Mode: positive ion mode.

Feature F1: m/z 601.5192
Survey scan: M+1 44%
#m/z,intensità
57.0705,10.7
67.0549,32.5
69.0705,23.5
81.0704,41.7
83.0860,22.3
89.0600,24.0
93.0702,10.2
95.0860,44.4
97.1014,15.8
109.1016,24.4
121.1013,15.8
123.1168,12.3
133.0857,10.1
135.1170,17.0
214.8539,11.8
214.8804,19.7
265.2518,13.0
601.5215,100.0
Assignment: C39H69O4+; most likely C39H70O5 as [M+H-H2O]+. No structure assigned. Likely class: Glycerolipids. Retention time: 425 s.
Annotated peaks: 601.5215 C39H69O4+ precursor; 135.1170 C10H15+; 123.1168 C9H15+; 121.1013 C9H13+; 109.1016 C8H13+; 97.1014 C7H13+; 95.0860 C7H11+; 93.0702 C7H9+; 83.0860 C6H11+; 81.0704 C6H9+; 69.0705 C5H9+; 67.0549 C5H7+; 57.0705 C4H9+

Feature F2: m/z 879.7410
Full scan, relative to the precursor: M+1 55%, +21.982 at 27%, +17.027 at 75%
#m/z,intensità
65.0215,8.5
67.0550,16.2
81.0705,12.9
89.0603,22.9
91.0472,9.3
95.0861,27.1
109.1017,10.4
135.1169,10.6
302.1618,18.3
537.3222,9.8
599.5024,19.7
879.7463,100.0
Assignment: Ion formula probably C57H99O6+. Retention time: 425 s.
Annotated peaks: 879.7463 C57H99O6+ precursor; 135.1169 C10H15+; 109.1017 C8H13+; 95.0861 C7H11+; 81.0705 C6H9+; 67.0550 C5H7+

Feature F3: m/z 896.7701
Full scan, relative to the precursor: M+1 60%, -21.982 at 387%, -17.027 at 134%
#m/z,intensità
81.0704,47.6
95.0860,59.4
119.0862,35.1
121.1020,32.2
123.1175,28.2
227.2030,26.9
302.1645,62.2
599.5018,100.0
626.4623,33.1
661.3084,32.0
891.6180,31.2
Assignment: Ion formula probably C57H102NO6+. Retention time: 425 s.

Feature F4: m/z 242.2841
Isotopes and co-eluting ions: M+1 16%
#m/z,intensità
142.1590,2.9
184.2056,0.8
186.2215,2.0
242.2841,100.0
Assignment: Likely Tetrabutylammonium, CCCC[N+](CCCC)(CCCC)CCCC or a close isomer (C16H36N, [M]+). Likely class: Organonitrogen compounds. Retention time: 426 s.
Possible structures for C16H36N [M]+ (probability): Tetrabutylammonium, CCCC[N+](CCCC)(CCCC)CCCC, p=0.48; other, p=0.52
Annotated peaks: 242.2841 C16H36N+ precursor; 186.2215 C12H28N+ (loss of C4H8); 142.1590 C9H20N+

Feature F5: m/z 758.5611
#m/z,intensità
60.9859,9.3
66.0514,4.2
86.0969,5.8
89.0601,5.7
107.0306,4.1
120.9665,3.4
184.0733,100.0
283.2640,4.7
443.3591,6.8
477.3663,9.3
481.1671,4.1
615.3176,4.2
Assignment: A weak lead: PC 34:3, C42H78NO8P, [M+H]+. The selected precursor is its M+2 isotope peak. The spectrum may be mixed. Retention time: 426 s.

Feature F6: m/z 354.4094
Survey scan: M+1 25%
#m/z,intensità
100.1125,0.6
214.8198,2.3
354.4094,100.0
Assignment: Ion formula C24H52N+; adduct and structure open. A better scan would help confirm this. Retention time: 427 s.

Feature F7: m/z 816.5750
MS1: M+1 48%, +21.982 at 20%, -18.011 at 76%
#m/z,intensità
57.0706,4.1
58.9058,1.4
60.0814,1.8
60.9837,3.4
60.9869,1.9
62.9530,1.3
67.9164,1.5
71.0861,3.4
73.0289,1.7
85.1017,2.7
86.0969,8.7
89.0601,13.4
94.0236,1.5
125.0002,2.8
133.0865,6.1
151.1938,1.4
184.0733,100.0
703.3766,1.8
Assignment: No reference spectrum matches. No confident formula. Fragments with one fitting formula: 133.0865 C6H13O3+, 89.0601 C4H9O2+, 86.0969 C5H12N+. Retention time: 429 s.

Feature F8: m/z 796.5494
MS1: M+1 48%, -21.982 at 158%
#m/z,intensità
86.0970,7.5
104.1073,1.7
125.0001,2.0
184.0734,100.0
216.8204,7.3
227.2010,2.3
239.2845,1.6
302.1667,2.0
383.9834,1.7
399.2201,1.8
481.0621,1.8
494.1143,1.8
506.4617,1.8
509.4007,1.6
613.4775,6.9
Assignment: Ion formula probably C42H80NNaO9P+. Likely class: Glycerophospholipids. This ion alone may not settle the call. Retention time: 429 s.
Annotated peaks: 613.4775 C39H66O3P+; 86.0970 C5H12N+

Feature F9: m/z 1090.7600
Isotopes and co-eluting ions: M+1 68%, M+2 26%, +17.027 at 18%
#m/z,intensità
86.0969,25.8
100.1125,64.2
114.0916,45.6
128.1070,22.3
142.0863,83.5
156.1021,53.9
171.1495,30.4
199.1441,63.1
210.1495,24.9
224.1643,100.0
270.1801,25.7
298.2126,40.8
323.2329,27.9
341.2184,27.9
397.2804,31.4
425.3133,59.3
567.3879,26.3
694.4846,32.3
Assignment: C55H100N11O11+; most likely C55H99N11O11 as [M+H]+. No structure assigned. Retention time: 432 s.
Possible structures for C55H99N11O11 [M+H]+ (probability): CCC1NC(=O)CN(C)C(=O)C(C(C)C)N(C)C(=O)C(CC(C)C)N(C)C(=O)C(CC(C)C)N(C)C(=O)C(C)NC(=O)C(C)NC(=O)C(CC(C)C)N(C)C(=O)C(C(C)C)NC(=O)C(CC(C)C)N(C)C(=O)CN(C)C1=O, p=0.17; other, p=0.83
Annotated peaks: 298.2126 C15H28N3O3+; 270.1801 C9H20N9O+; 210.1495 C12H20NO2+; 199.1441 C10H19N2O2+; 171.1495 C9H19N2O+; 156.1021 C8H14NO2+; 142.0863 C7H12NO2+; 128.1070 C7H14NO+; 114.0916 C6H12NO+; 100.1125 C6H14N+; 86.0969 C5H12N+

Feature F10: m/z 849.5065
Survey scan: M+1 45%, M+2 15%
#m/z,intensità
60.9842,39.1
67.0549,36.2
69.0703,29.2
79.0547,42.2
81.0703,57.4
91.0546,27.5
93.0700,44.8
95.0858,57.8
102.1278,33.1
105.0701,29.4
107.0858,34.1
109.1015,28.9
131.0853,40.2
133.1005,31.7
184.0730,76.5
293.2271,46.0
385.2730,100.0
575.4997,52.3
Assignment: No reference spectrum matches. No confident formula. Fragments with one fitting formula: 131.0853 C10H11+, 109.1015 C8H13+, 107.0858 C8H11+, 105.0701 C8H9+, 102.1278 C6H16N+, 95.0858 C7H11+, 93.0700 C7H9+, 91.0546 C7H7+, 81.0703 C6H9+, 79.0547 C6H7+, 69.0703 C5H9+, 67.0549 C5H7+. Retention time: 432 s.

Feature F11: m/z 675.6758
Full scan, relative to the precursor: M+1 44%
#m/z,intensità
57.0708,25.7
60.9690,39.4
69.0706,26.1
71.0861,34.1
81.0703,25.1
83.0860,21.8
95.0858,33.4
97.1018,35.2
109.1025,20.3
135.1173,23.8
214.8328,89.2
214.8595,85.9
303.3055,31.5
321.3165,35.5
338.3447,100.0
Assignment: Ion formula C44H87N2O2+; adduct and structure open. A better scan would help confirm this. Retention time: 435 s.

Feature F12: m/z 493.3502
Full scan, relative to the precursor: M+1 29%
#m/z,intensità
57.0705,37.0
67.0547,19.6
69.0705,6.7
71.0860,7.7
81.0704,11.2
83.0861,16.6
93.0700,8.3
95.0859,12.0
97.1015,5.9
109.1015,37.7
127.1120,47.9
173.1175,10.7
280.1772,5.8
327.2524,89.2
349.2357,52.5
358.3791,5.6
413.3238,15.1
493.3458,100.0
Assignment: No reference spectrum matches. Ranked ion formulas (unconfirmed): C27H50NaO6+, score 0.09. Fragments with one fitting formula: 109.1015 C8H13+, 97.1015 C7H13+, 95.0859 C7H11+, 93.0700 C7H9+, 83.0861 C6H11+, 81.0704 C6H9+, 71.0860 C5H11+, 69.0705 C5H9+, 67.0547 C5H7+, 57.0705 C4H9+. Retention time: 439 s.

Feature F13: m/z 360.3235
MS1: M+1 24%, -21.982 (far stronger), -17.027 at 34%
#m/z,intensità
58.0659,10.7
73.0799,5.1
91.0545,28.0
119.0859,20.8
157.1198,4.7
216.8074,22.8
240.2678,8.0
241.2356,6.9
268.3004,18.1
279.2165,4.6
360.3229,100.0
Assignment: A weak lead: FA 22:1 amide, C22H43NO, [M+Na]+. This ion alone may not settle the call. Retention time: 439 s.
Annotated peaks: 360.3229 C22H43NNaO+ precursor; 268.3004 C18H38N+ (loss of C4H5NaO); 119.0859 C9H11+; 91.0545 C7H7+; 58.0659 C3H8N+

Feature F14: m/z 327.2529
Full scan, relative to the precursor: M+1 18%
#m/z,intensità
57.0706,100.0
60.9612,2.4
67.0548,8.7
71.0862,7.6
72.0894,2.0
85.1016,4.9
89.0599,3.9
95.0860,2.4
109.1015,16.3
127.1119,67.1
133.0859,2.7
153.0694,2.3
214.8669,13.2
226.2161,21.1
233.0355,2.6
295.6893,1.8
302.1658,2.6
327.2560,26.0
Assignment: Ion formula probably C19H35O4+. Retention time: 439 s.
Annotated peaks: 327.2560 C19H35O4+ precursor; 127.1119 C8H15O+; 109.1015 C8H13+; 85.1016 C6H13+; 71.0862 C5H11+; 67.0548 C5H7+; 57.0706 C4H9+

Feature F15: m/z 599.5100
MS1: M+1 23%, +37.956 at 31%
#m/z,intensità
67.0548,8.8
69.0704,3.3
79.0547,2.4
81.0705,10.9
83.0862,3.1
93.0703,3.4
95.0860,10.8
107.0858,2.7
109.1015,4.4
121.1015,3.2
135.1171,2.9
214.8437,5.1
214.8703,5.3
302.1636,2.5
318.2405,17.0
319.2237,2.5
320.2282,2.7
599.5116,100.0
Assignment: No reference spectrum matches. No confident formula. Fragments with one fitting formula: 135.1171 C10H15+, 121.1015 C9H13+, 109.1015 C8H13+, 107.0858 C8H11+, 95.0860 C7H11+, 93.0703 C7H9+, 83.0862 C6H11+, 81.0705 C6H9+, 79.0547 C6H7+, 69.0704 C5H9+, 67.0548 C5H7+. Retention time: 439 s.

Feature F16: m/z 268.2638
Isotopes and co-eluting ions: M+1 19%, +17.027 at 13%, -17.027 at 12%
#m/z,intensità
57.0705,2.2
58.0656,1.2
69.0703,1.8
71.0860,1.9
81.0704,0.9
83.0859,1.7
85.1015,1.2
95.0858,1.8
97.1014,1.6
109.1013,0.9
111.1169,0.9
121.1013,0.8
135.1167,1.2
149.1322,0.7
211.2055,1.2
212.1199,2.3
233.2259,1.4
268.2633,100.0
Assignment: Ion formula C17H34NO+; adduct and structure open. Retention time: 441 s.
Annotated peaks: 268.2633 C17H34NO+ precursor; 211.2055 C14H27O+ (loss of C3H7N); 135.1167 C10H15+; 121.1013 C9H13+; 111.1169 C8H15+; 109.1013 C8H13+; 97.1014 C7H13+; 95.0858 C7H11+; 85.1015 C6H13+; 83.0859 C6H11+; 81.0704 C6H9+; 71.0860 C5H11+; 69.0703 C5H9+; 58.0656 C3H8N+; 57.0705 C4H9+

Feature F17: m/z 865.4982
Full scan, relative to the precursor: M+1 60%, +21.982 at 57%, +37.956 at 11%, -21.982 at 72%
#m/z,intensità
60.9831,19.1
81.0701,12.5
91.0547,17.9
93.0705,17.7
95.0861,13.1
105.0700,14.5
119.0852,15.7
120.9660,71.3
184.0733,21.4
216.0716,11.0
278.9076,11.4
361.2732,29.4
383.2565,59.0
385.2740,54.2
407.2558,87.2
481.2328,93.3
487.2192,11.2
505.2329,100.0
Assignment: Ion formula probably C48H75NaO10P+. Retention time: 443 s.
Annotated peaks: 505.2329 C25H39NaO7P+; 481.2328 C23H39NaO7P+; 361.2732 C21H38NaO3+; 184.0733 C9H12O4+•; 119.0852 C9H11+; 105.0700 C8H9+; 95.0861 C7H11+; 93.0705 C7H9+; 91.0547 C7H7+; 81.0701 C6H9+

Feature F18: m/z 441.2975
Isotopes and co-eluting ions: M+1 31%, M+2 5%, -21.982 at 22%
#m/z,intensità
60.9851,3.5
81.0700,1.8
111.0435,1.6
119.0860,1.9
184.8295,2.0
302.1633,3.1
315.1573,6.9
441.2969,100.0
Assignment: C26H42NaO4+; most likely C26H42O4 as [M+Na]+. No structure assigned. Likely class: Benzene and substituted derivatives. Retention time: 445 s.
Possible structures for C26H42O4 [M+Na]+ (probability): Diisononyl phthalate, CC(C)CCCCCCOC(=O)c1ccccc1C(=O)OCCCCCCC(C)C, p=0.30; Bis(3,5,5-trimethylhexyl) phthalate, CC(CCOC(=O)c1ccccc1C(=O)OCCC(C)CC(C)(C)C)CC(C)(C)C, p=0.03; bis(2-ethylheptyl) benzene-1,2-dicarboxylate, CCCCCC(CC)COC(=O)c1ccccc1C(=O)OCC(CC)CCCCC, p=0.03; other, p=0.64
Annotated peaks: 441.2969 C26H42NaO4+ precursor; 315.1573 C17H24NaO4+; 119.0860 C9H11+; 111.0435 C6H7O2+; 81.0700 C6H9+

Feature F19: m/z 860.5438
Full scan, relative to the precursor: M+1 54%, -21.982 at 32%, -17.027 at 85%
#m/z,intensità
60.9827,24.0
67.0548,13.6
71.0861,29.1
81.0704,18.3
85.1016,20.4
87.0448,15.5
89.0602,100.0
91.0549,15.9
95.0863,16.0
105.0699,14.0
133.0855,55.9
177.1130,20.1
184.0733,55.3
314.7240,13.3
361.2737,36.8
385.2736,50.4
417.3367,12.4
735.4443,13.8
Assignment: A weak lead: PS 42:8, C48H78NO10P, [M+H]+. Retention time: 445 s.
Annotated peaks: 417.3367 C27H45O3+; 361.2737 C23H37O3+; 184.0733 C5H15NO4P+; 105.0699 C8H9+; 95.0863 C7H11+; 91.0549 C7H7+; 87.0448 C4H7O2+; 85.1016 C6H13+; 81.0704 C6H9+; 71.0861 C5H11+; 67.0548 C5H7+

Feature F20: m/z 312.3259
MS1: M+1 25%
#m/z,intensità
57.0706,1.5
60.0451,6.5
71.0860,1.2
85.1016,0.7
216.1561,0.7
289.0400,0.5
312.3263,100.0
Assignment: Tentatively N-octadecylacetamide, CCCCCCCCCCCCCCCCCCNC(C)=O or a related isomer (C20H41NO, [M+H]+). Retention time: 447 s.
Possible structures for C20H41NO [M+H]+ (probability): N-octadecylacetamide, CCCCCCCCCCCCCCCCCCNC(C)=O, p=0.68; other, p=0.32
Annotated peaks: 312.3263 C20H42NO+ precursor; 85.1016 C6H13+; 71.0860 C5H11+; 60.0451 C2H6NO+; 57.0706 C4H9+

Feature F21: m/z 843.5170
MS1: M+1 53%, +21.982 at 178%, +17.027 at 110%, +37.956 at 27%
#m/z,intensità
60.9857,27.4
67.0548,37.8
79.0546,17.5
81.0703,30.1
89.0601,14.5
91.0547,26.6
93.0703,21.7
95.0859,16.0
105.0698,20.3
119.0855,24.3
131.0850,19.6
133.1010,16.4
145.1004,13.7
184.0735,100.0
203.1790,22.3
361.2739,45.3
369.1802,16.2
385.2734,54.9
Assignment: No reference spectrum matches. No confident formula. Fragments with one fitting formula: 133.1010 C10H13+, 119.0855 C9H11+, 105.0698 C8H9+, 95.0859 C7H11+, 93.0703 C7H9+, 91.0547 C7H7+, 89.0601 C4H9O2+, 81.0703 C6H9+, 79.0546 C6H7+, 67.0548 C5H7+. Retention time: 447 s.

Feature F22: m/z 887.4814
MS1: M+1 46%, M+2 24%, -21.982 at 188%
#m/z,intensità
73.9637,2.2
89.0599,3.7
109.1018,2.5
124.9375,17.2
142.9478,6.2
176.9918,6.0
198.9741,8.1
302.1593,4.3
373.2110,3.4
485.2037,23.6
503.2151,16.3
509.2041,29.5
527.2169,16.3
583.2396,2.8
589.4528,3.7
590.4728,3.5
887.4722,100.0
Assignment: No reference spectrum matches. No confident formula. Fragments with one fitting formula: 109.1018 C8H13+, 89.0599 C4H9O2+. Retention time: 448 s.

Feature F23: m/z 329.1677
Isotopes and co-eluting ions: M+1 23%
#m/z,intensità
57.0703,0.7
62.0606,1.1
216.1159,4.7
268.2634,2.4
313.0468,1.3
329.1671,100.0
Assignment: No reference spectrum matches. No confident formula. Fragments with one fitting formula: 62.0606 C2H8NO+, 57.0703 C4H9+. Retention time: 449 s.

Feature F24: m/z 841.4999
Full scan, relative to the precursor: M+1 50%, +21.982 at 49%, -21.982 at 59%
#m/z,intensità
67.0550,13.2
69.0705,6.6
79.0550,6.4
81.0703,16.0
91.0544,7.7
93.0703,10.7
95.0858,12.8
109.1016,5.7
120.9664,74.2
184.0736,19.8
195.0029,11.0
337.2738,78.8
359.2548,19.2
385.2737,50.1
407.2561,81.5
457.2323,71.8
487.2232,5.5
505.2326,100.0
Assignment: Ion formula probably C46H75NaO10P+. Retention time: 452 s.
Annotated peaks: 505.2326 C25H39NaO7P+; 487.2232 C25H37NaO6P+; 195.0029 C3H9NaO6P+; 184.0736 C9H12O4+•; 109.1016 C8H13+; 95.0858 C7H11+; 93.0703 C7H9+; 91.0544 C7H7+; 81.0703 C6H9+; 79.0550 C6H7+; 69.0705 C5H9+; 67.0550 C5H7+

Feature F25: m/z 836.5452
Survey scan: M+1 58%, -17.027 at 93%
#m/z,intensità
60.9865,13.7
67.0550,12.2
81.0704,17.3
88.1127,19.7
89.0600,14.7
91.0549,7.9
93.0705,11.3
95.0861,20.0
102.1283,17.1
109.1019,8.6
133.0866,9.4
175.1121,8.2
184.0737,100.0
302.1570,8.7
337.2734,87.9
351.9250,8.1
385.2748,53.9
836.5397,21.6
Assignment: C46H79NO10P+; most likely C46H78NO10P as [M+H]+. No structure assigned. Likely class: Glycerophospholipids. Retention time: 452 s.
Annotated peaks: 836.5397 C46H79NO10P+ precursor; 385.2748 C25H37O3+; 337.2734 C21H37O3+; 184.0737 C5H15NO4P+; 175.1121 C12H15O+; 109.1019 C8H13+; 102.1283 C6H16N+; 95.0861 C7H11+; 93.0705 C7H9+; 91.0549 C7H7+; 88.1127 C5H14N+; 81.0704 C6H9+; 67.0550 C5H7+

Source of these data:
Sample origin: Mus musculus
Acquired on: Thermo Q Exactive HF-X Orbitrap
Study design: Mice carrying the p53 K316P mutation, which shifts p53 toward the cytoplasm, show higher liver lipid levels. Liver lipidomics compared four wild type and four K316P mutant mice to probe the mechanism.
Strain: C57BL/6J
Extract: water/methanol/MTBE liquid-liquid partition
Genotype: wild type
Material: liver
Method: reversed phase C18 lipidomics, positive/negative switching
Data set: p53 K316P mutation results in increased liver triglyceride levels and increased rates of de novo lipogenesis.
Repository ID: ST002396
